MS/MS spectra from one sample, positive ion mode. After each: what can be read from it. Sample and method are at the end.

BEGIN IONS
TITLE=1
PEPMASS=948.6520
412.2847 100 C26H38NO3+
430.2951 41 C26H40NO4+
413.2880 28
337.2527 24 C24H33O+
431.2985 11
448.3056 10 C26H42NO5+
466.3166 6 C26H44NO6+
338.2564 6
319.2423 6 C24H31+
449.3089 3
END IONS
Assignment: [2M+NH4]+ of C26H43NO6; best candidate, uncertain: glycocholic acid, CC(CCC(=O)NCC(=O)O)C1CCC2C3C(O)CC4CC(O)CCC4(C)C3CC(O)C12C. Another ion of the same compound would help confirm this. Elutes at 7.4 min.

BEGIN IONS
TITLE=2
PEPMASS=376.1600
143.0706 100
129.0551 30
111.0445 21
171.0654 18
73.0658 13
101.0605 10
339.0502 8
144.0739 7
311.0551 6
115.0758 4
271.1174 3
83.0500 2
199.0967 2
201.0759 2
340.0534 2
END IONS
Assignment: Formula candidates: C16H26NO9+, score 0.80. Top candidate: [M+NH4]+ of C16H22O9. If C16H26NO9+: fragment formulas: 171.0654 C8H11O4+, 129.0551 C6H9O3+, 111.0445 C6H7O2+, 101.0605 C5H9O2+, 73.0658 C4H9O+. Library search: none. Elutes at 7.4 min.

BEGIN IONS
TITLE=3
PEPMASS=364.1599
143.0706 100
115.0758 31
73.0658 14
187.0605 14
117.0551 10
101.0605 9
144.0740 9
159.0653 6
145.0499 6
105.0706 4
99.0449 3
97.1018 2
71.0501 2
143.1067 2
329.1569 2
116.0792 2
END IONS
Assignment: Formula candidates: C15H26NO9+, score 0.89. Top candidate: [M+NH4]+ of C15H22O9. If C15H26NO9+: fragments: 187.0605 C8H11O5+, 159.0653 C7H11O4+, 145.0499 C6H9O4+, 117.0551 C5H9O3+, 115.0758 C6H11O2+, 101.0605 C5H9O2+, 73.0658 C4H9O+. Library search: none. Elutes at 7.4 min.

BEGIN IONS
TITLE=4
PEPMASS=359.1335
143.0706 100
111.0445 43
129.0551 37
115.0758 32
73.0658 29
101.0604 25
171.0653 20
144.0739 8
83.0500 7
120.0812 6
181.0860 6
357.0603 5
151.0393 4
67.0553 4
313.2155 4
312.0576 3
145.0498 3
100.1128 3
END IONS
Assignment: Formula candidates: C16H23O9+, score 0.87. Top candidate: [M+H]+ of C16H22O9. If C16H23O9+: main product ions: 181.0860 C10H13O3+, 171.0653 C8H11O4+, 151.0393 C8H7O3+, 129.0551 C6H9O3+, 115.0758 C6H11O2+, 111.0445 C6H7O2+, 101.0604 C5H9O2+, 83.0500 C5H7O+, 73.0658 C4H9O+, 67.0553 C5H7+. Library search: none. Elutes at 7.5 min.

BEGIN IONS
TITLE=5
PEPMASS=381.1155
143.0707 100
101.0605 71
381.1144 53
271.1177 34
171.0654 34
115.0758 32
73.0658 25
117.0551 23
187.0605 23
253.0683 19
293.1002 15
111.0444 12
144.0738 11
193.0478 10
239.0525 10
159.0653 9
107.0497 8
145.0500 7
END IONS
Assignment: Small ions: 117.0551 C5H9O3+, 115.0758 C6H11O2+, 111.0444 C6H7O2+, 107.0497 C7H7O+, 101.0605 C5H9O2+. Formula candidates: C16H22NaO9+, score 0.25. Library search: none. Elutes at 7.5 min.

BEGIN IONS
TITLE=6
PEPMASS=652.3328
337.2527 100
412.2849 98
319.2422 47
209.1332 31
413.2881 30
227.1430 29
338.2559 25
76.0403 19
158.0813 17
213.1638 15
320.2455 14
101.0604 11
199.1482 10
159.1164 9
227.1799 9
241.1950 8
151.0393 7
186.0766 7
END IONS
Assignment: Small ions: 101.0604 C5H9O2+. Formula candidates: C33H50NO12+, score 0.49. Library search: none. Elutes at 7.5 min.

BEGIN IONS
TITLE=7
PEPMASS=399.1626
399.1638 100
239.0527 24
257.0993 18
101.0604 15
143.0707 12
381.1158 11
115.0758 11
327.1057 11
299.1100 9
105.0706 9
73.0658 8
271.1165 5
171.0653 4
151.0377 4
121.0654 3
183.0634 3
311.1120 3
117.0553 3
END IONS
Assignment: Small ions: 121.0654 C8H9O+, 117.0553 C5H9O3+, 115.0758 C6H11O2+, 105.0706 C8H9+, 101.0604 C5H9O2+. Formula candidates: C17H28NaO9+, score 0.20. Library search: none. Elutes at 7.5 min.

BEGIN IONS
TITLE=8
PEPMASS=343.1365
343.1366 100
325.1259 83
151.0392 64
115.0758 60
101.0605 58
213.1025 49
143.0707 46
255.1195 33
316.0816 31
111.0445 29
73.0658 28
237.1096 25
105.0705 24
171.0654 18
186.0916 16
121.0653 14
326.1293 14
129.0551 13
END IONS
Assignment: Small ions: 129.0551 C6H9O3+, 121.0653 C8H9O+, 115.0758 C6H11O2+, 111.0445 C6H7O2+, 105.0705 C8H9+, 101.0605 C5H9O2+. Formula: undetermined. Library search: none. Elutes at 7.5 min.

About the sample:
Sample origin: Fusarium fujikuroi
Instrument: Q Exactive
Study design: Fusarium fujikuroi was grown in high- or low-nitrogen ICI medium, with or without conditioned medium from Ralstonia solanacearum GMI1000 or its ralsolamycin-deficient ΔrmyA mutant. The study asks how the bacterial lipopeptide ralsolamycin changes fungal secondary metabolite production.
Run details: material: culture extract; medium: high-nitrogen ICI medium (60 mM NH4NO3); treatment: conditioned medium of R. solanacearum GMI1000 (ralsolamycin producer)
Title: Fusarium
